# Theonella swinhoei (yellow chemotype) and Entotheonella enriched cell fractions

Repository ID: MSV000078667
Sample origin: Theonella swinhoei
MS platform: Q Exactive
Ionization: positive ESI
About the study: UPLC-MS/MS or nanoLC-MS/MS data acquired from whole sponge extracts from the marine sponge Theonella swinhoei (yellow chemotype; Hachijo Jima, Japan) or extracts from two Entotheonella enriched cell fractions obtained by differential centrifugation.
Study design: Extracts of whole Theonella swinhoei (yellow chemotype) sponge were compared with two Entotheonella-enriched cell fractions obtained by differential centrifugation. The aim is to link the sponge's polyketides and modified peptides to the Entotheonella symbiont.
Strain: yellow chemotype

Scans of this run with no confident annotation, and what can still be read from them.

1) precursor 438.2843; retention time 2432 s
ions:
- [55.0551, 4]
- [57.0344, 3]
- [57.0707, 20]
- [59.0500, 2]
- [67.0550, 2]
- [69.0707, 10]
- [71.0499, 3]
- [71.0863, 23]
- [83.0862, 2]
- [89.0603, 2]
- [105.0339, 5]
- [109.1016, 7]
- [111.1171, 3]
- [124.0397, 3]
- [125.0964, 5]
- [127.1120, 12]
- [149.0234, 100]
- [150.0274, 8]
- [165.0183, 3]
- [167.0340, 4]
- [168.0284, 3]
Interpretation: Tentative composition C24H40NO6+. (p = 0.82).
Assigned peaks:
- 57.0707 C4H9+
- 69.0707 C5H9+
- 71.0863 C5H11+
- 105.0339 C7H5O+
- 109.1016 C8H13+
- 125.0964 C8H13O+
- 127.1120 C8H15O+
- 167.0340 C8H7O4+

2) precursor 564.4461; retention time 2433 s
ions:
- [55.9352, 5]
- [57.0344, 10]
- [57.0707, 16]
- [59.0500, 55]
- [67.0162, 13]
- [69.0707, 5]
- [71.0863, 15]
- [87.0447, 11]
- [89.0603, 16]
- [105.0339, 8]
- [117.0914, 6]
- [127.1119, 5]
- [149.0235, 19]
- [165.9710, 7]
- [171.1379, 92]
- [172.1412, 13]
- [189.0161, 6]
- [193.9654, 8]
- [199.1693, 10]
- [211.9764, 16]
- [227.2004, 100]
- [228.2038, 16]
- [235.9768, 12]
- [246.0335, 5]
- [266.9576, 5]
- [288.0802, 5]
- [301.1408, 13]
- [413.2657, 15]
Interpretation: Tentative composition C30H62NO8+. This spectrum alone may not be enough to confirm it. (p = 0.62).
Assigned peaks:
- 57.0344 C3H5O+
- 57.0707 C4H9+
- 59.0500 C3H7O+
- 69.0707 C5H9+
- 71.0863 C5H11+
- 87.0447 C4H7O2+
- 105.0339 C7H5O+
- 117.0914 C6H13O2+
- 127.1119 C8H15O+
- 171.1379 C10H19O2+
- 199.1693 C12H23O2+
- 227.2004 C14H27O2+
Candidates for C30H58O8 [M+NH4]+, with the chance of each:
- bis(2,3-dihydroxypropyl) tetracosanedioate, O=C(CCCCCCCCCCCCCCCCCCCCCCC(=O)OCC(O)CO)OCC(O)CO, p=19%
- other, p=81%

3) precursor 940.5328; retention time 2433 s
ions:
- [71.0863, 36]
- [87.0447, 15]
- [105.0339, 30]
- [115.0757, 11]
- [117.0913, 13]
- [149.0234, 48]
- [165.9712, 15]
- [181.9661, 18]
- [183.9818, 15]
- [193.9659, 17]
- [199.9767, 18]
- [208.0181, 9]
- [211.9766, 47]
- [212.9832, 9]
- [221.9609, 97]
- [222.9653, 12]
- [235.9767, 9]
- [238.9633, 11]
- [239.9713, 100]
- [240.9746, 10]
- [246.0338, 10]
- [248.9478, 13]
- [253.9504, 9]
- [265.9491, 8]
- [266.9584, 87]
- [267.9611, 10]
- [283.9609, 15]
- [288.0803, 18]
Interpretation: By mass alone: 87.0447 C4H7O2+, 71.0863 C5H11+.

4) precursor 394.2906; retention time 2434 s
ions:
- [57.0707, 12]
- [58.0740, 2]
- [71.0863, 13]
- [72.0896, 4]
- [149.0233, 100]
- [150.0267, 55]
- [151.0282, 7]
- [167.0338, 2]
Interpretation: By mass alone: 71.0863 C5H11+, 57.0707 C4H9+.

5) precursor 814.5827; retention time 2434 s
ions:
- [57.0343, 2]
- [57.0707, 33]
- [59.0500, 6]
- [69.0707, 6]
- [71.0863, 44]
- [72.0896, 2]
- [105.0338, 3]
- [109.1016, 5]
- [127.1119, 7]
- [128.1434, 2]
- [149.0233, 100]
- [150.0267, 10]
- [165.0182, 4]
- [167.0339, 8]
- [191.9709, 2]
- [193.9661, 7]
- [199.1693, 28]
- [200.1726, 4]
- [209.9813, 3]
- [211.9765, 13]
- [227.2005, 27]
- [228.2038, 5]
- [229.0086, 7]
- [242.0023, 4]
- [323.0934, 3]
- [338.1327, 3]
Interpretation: By mass alone: 71.0863 C5H11+, 69.0707 C5H9+, 59.0500 C3H7O+, 57.0707 C4H9+.

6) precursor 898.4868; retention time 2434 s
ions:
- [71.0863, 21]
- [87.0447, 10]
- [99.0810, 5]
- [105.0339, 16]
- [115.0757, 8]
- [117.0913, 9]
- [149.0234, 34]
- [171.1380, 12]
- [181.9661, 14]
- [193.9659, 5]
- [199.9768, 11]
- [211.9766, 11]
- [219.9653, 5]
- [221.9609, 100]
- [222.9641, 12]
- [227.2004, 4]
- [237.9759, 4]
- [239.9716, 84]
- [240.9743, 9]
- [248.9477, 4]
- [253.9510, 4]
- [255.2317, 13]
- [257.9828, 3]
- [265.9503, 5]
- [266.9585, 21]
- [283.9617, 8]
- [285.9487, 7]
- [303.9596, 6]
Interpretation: By mass alone: 87.0447 C4H7O2+, 71.0863 C5H11+.

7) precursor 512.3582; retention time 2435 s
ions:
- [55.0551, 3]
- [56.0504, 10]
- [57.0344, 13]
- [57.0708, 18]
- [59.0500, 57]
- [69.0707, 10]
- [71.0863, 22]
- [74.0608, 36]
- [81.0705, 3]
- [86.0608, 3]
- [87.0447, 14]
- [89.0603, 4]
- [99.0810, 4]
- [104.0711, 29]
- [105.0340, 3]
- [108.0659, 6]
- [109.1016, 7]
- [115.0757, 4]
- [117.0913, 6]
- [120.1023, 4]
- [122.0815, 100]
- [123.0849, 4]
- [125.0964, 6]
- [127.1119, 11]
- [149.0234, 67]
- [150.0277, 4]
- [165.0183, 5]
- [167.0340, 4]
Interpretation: By mass alone: 122.0815 C4H12NO3+, 108.0659 C3H10NO3+, 104.0711 C4H10NO2+, 87.0447 C4H7O2+, 74.0608 C3H8NO+, 71.0863 C5H11+, 69.0707 C5H9+, 59.0500 C3H7O+, 57.0708 C4H9+, 57.0344 C3H5O+, 56.0504 C3H6N+.

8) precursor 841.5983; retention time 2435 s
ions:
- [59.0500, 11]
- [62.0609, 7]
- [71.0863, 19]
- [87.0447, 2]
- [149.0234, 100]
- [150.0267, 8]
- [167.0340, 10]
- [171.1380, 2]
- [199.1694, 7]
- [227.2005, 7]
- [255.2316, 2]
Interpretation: By mass alone: 71.0863 C5H11+, 62.0609 C2H8NO+, 59.0500 C3H7O+.

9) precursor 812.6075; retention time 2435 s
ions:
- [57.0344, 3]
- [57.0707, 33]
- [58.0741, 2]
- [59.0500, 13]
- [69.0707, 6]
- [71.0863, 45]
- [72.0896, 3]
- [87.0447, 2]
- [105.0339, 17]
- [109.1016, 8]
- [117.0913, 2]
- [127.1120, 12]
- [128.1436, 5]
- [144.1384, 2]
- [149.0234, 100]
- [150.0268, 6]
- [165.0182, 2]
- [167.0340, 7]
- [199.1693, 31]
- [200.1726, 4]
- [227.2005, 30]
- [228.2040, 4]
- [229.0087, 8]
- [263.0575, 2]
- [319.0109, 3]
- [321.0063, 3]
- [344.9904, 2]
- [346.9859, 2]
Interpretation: By mass alone: 128.1436 C8H18N+, 71.0863 C5H11+, 69.0707 C5H9+, 59.0500 C3H7O+, 57.0707 C4H9+.

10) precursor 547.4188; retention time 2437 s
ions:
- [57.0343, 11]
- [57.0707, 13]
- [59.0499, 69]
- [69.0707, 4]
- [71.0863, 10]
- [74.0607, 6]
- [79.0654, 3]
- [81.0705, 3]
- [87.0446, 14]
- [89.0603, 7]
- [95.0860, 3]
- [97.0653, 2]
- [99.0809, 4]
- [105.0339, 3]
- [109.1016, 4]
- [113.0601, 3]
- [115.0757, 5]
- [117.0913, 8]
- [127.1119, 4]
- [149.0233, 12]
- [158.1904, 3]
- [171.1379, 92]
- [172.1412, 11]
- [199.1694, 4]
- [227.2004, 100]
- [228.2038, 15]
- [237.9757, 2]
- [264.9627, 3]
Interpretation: Tentative composition C30H59O8+. (p = 0.58).
Assigned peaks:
- 57.0343 C3H5O+
- 57.0707 C4H9+
- 59.0499 C3H7O+
- 69.0707 C5H9+
- 71.0863 C5H11+
- 87.0446 C4H7O2+
- 99.0809 C6H11O+
- 109.1016 C8H13+
- 115.0757 C6H11O2+
- 117.0913 C6H13O2+
- 171.1379 C10H19O2+
- 227.2004 C14H27O2+
Candidates, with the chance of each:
- CCCCCCCCCCCC(=O)OCCOCCOCCOCCOCCOC(=O)C(CC)CCCC as [M+H]+, p=9%
- CCCCCCCCCCCC(=O)OCCOCCOCCOCCOCCOC(=O)CCCCCCC as [M+H]+, p=6%
- Polidocanol, CCCCCCCCCCCCOCCOCCOCCOCCOCCOCCOCCOCCOCCO as [M+H-2H2O]+, p=5%
- other, p=80%

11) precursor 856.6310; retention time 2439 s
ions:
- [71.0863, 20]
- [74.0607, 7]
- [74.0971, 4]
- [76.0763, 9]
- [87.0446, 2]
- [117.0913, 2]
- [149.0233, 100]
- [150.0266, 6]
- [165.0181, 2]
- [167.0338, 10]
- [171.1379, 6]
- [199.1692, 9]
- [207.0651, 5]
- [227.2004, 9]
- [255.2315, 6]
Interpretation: By mass alone: 76.0763 C3H10NO+, 74.0607 C3H8NO+, 71.0863 C5H11+.

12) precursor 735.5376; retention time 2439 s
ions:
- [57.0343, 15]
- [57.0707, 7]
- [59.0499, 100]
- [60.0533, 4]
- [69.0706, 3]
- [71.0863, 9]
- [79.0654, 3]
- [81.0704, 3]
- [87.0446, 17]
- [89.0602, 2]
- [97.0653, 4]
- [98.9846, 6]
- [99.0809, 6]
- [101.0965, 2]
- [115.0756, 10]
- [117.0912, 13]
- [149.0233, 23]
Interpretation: By mass alone: 87.0446 C4H7O2+, 71.0863 C5H11+, 59.0499 C3H7O+, 57.0707 C4H9+, 57.0343 C3H5O+.

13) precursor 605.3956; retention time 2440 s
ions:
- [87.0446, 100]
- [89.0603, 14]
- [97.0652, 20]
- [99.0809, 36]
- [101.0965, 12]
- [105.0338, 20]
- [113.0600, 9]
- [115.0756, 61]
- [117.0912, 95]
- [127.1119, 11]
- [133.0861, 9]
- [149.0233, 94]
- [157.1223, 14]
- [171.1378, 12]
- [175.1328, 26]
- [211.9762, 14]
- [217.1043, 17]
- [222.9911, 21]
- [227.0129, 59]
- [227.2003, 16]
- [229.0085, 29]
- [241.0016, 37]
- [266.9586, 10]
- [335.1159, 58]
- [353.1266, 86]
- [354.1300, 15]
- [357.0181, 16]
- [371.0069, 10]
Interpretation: By mass alone: 89.0603 C4H9O2+, 87.0446 C4H7O2+.

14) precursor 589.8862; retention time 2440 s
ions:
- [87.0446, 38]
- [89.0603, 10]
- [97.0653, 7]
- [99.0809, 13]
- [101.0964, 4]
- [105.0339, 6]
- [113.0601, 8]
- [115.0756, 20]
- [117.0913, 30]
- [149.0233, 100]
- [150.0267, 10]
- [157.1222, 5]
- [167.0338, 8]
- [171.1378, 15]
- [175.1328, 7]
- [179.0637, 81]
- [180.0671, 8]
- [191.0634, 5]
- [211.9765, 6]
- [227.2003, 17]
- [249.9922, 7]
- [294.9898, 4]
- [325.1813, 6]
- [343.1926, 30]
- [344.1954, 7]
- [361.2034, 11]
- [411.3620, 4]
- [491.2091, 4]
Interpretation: By mass alone: 89.0603 C4H9O2+, 87.0446 C4H7O2+.

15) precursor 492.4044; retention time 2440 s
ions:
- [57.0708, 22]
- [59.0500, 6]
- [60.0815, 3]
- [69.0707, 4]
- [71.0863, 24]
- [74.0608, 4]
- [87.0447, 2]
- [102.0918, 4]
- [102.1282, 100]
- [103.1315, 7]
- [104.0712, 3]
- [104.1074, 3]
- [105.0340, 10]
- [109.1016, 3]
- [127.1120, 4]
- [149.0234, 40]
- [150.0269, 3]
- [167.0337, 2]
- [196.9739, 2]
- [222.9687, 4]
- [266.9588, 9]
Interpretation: Tentative composition C30H54NO4+. This spectrum alone may not be enough to confirm it. (p = 0.67).
Assigned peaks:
- 57.0708 C4H9+
- 59.0500 C3H7O+
- 71.0863 C5H11+
- 105.0340 C7H5O+
